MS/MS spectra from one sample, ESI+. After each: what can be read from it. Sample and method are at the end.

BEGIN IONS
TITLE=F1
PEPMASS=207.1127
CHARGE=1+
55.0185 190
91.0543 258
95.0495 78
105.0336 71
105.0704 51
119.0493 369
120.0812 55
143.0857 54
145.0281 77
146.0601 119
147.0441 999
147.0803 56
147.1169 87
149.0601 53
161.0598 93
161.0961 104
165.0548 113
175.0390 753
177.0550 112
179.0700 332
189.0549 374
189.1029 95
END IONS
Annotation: Likely formula C11H14N2O2 ([M+H]+, ion C11H15N2O2+). RT = 0.5 min.
Peak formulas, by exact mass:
55.0185: C3H3O+
91.0543: C7H7+
95.0495: C6H7O+
105.0336: C7H5O+
105.0704: C8H9+
119.0493: C8H7O+
120.0812: C8H10N+
146.0601: C9H8NO+
147.0441: C9H7O2+
147.0803: C10H11O+
149.0601: C9H9O2+
161.0598: C10H9O2+
189.1029: C11H13N2O+

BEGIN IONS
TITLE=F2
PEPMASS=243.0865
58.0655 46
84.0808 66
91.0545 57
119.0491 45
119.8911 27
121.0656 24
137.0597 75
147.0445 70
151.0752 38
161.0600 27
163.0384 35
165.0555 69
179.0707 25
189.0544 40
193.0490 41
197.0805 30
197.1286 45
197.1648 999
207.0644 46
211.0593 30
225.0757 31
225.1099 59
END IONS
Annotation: Composition C11H15O6+; not identified further. RT = 0.5 min

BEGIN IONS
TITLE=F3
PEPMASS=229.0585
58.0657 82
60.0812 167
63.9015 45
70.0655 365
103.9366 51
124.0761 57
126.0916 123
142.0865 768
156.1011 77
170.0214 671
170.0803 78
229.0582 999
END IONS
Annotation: Tentative composition C10H10N2NaO3+. The call may need more than this one scan. RT = 0.5 min

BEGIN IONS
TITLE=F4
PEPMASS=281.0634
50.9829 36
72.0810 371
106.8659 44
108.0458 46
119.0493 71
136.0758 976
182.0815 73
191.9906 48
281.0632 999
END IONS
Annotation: Tentative composition C11H14NaO7+. Another ion of the same compound would help confirm this. RT = 0.6 min

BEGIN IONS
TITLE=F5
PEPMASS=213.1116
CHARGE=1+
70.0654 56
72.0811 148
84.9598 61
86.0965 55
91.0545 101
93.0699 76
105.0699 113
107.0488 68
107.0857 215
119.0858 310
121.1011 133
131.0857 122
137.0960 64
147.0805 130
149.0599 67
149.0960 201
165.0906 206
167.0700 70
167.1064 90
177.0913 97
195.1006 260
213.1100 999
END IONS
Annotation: Neutral losses: H2O to 195.1006, 2 H2O to 177.0913, CH2O2 to 167.1064, CH2O2 + H2O to 149.0960. By mass alone: 149.0960 C10H13O+, 137.0960 C9H13O+, 119.0858 C9H11+, 107.0857 C8H11+, 107.0488 C7H7O+, 105.0699 C8H9+, 93.0699 C7H9+, 91.0545 C7H7+, 72.0811 C4H10N+, 70.0654 C4H8N+. RT = 0.6 min

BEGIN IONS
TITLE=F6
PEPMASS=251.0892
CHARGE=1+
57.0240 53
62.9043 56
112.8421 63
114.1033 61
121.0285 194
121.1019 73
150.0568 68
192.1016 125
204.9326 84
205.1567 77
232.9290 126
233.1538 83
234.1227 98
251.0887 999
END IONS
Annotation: Tentative composition C11H16NaO5+. Another ion of the same compound would help confirm this. RT = 1.1 min

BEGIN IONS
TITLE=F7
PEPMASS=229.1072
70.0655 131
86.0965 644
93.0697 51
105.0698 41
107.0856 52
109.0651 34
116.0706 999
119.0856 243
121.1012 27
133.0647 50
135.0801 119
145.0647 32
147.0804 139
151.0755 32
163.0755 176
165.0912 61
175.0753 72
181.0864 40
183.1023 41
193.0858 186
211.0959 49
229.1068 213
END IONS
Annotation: Neutral losses: 2 H2O to 193.0858. By mass alone: 165.0912 C10H13O2+, 135.0801 C9H11O+, 119.0856 C9H11+, 107.0856 C8H11+, 93.0697 C7H9+, 86.0965 C5H12N+, 70.0655 C4H8N+. RT = 1.1 min

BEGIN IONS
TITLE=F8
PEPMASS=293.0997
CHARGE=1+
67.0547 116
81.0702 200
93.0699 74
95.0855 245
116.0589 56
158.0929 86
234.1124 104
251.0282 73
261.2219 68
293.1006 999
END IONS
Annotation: Tentative composition C13H18NaO6+. RT = 1.4 min.
Peak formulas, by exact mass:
67.0547: C5H7+
81.0702: C6H9+
93.0699: C7H9+
95.0855: C7H11+
293.1006: precursor

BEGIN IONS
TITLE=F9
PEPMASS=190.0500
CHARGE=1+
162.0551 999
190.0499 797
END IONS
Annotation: [M+H]+ of C10H7NO3, probably Kynurenic acid, O=C(O)c1cc(=O)c2ccccc2[nH]1. RT = 1.7 min.
Chance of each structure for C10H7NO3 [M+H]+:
Kynurenic acid, O=C(O)c1cc(=O)c2ccccc2[nH]1 76%
8-hydroxy-2-quinolinecarboxylic acid, O=C(O)c1ccc2cccc(O)c2n1 5%
not listed 19%
Peak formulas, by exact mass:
162.0551: C9H8NO2+
190.0499: precursor

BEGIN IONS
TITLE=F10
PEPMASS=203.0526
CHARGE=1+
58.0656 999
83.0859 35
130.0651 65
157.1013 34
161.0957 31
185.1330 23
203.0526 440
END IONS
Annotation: By mass alone: 130.0651 C9H8N+. RT = 1.8 min

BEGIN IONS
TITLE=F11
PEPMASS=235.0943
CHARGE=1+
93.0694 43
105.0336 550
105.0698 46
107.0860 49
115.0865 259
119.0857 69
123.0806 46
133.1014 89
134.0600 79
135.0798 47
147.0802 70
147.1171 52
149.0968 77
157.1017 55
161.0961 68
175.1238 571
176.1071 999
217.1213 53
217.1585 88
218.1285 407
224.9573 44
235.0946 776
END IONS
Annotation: Composition C11H16NaO4+; not identified further. Another ion of the same compound would help confirm this. RT = 2.0 min

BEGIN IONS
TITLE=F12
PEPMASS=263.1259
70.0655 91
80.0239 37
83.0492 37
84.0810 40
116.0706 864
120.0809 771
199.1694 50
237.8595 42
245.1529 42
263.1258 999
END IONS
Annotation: By mass alone: 120.0809 C8H10N+, 116.0706 C5H10NO2+, 70.0655 C4H8N+. RT = 2.0 min

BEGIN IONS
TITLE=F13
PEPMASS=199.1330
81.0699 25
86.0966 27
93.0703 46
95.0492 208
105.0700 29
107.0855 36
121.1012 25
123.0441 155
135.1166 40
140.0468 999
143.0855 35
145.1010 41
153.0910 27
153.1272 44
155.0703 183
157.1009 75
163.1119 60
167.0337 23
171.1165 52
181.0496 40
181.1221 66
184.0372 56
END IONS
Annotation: Likely formula C11H18O3 ([M+H]+, ion C11H19O3+). RT = 2.3 min

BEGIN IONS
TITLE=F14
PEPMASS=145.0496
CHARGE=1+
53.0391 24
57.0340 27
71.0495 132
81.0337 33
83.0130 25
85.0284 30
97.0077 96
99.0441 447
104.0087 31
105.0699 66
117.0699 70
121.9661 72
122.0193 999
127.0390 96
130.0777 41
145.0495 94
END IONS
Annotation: Composition C6H9O4+; not identified further. Some main peaks are unassigned, so the spectrum may be mixed. RT = 2.4 min

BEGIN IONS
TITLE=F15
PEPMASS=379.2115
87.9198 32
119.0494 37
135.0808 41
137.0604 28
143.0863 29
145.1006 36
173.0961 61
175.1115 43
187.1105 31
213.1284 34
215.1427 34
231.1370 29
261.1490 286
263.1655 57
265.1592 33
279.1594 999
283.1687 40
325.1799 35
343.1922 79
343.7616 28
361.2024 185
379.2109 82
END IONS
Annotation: Likely formula C21H30O6 ([M+H]+, ion C21H31O6+). RT = 2.6 min.
Chance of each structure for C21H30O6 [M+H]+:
CC(=O)CC1C(=O)C(O)(CO)C2CCC(C)(C2)C1C=COC(=O)C=C(C)C 15%
not listed 85%
Peak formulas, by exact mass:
135.0808: C9H11O+
173.0961: C12H13O+
175.1115: C12H15O+
261.1490: C16H21O3+
279.1594: C16H23O4+
379.2109: precursor

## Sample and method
Source given for the study: environmental samples
Instrument: Q Exactive
Method: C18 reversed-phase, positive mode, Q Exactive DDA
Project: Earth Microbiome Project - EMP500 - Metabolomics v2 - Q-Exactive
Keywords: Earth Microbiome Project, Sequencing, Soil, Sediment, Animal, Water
